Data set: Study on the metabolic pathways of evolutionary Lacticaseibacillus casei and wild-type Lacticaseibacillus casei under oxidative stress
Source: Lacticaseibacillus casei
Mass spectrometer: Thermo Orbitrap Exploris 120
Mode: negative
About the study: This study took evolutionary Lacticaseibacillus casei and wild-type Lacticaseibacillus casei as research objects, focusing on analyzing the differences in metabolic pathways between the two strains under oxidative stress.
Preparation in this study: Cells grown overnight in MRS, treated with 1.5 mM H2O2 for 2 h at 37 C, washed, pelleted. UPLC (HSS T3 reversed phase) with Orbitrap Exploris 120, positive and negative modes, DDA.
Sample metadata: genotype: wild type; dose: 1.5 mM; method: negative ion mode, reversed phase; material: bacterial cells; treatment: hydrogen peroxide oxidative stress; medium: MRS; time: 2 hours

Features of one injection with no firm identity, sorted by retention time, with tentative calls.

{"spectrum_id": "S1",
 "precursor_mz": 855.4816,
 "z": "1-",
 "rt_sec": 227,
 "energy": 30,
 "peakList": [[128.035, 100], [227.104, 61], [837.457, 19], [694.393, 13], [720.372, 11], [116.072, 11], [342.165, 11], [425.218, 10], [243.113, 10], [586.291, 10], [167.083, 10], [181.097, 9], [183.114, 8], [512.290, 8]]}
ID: Fragments with one fitting formula: 167.083 C8H11N2O2-, 128.035 C5H6NO3-, 116.072 C5H10NO2-.

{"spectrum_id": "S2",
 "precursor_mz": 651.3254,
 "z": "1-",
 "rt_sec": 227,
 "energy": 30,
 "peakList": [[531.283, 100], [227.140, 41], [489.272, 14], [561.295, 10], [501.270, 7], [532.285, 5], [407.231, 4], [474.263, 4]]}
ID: Likely formula C31H48N4O11 ([M-H]-, ion C31H47N4O11-).
Ranked candidates for C31H48N4O11 [M-H]-: CC(C)CC(NC(=O)C1CCCN1C(=O)C(NC(=O)C(Cc1ccc(O)cc1)NCC(=O)C(O)C(O)C(O)CO)C(C)C)C(=O)O (in silico), p=0.09; CCC(C)C(NC(=O)C1CCCN1C(=O)C(NC(=O)C(Cc1ccc(O)cc1)NCC(=O)C(O)C(O)C(O)CO)C(C)C)C(=O)O (in silico), p=0.05; other, p=0.86
Fragment ions: 227.140 = C11H19N2O3-; 489.272 = C25H37N4O6-; 501.270 = C25H41O10-

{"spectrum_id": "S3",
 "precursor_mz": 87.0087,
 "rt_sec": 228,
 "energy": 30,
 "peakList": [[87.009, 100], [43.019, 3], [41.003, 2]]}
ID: The ion is C3H3O3-. Possibly formed in the source.
Fragment ions: 41.003 = C2HO- (CH2O2 lost); 43.019 = C2H3O- (CO2 lost); 87.009 = C3H3O3- precursor

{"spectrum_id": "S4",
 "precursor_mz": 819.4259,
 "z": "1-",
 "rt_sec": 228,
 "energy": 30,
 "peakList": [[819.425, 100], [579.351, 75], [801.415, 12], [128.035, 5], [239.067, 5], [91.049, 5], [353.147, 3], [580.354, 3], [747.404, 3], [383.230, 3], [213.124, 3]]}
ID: Likely formula C38H60N8O12 ([M-H]-, ion C38H59N8O12-).
Fragment ions: 128.035 = C5H6NO3-; 239.067 = C10H11N2O5-; 353.147 = C15H21N4O6-; 747.404 = C35H55N8O10- (C3H4O2 lost); 801.415 = C38H57N8O11- (H2O lost); 819.425 = C38H59N8O12- precursor

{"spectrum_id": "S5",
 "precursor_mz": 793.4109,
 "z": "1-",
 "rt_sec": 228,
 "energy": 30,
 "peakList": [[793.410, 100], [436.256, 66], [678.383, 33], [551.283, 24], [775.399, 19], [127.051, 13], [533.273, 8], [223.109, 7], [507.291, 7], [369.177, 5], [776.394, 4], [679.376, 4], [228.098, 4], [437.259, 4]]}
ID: Likely formula C36H58N8O12 ([M-H]-, ion C36H57N8O12-).
Fragment ions: 127.051 = C5H7N2O2-; 223.109 = C11H15N2O3-; 678.383 = C32H52N7O9-; 775.399 = C36H55N8O11- (H2O lost); 793.410 = C36H57N8O12- precursor

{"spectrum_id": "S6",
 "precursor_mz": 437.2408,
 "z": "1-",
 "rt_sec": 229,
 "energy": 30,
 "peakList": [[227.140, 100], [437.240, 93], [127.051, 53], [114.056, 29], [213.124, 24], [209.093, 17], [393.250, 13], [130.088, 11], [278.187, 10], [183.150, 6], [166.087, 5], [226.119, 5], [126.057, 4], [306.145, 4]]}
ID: Ion formula probably C21H33N4O6-.
Fragment ions: 114.056 = C5H8NO2-; 126.057 = C6H8NO2-; 127.051 = C5H7N2O2-; 130.088 = C6H12NO2-; 166.087 = C9H12NO2-; 183.150 = C10H19N2O-; 209.093 = C10H13N2O3-; 213.124 = C10H17N2O3-; 226.119 = C10H16N3O3-; 227.140 = C11H19N2O3-; 278.187 = C15H24N3O2-; 393.250 = C20H33N4O4- (CO2 lost); 437.240 = C21H33N4O6- precursor

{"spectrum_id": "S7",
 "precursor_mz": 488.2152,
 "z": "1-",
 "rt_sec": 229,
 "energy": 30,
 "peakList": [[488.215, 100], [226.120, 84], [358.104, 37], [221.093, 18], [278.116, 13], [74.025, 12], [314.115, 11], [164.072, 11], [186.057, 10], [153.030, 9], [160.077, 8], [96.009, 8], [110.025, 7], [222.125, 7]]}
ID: Ion formula probably C23H30N5O7-.
Fragment ions: 74.025 = C2H4NO2-; 96.009 = C4H2NO2-; 110.025 = C5H4NO2-; 153.030 = C6H5N2O3-; 160.077 = C10H10NO-; 164.072 = C9H10NO2-; 186.057 = C11H8NO2-; 221.093 = C11H13N2O3-; 222.125 = C11H16N3O2-; 226.120 = C10H16N3O3-; 278.116 = C15H18O5-•; 314.115 = C16H16N3O4-; 358.104 = C17H16N3O6-; 488.215 = C23H30N5O7- precursor

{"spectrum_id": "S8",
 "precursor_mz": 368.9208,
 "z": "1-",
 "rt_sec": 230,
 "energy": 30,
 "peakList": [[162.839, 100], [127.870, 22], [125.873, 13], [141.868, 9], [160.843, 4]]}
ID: Likely inorganic or metal-containing ion.
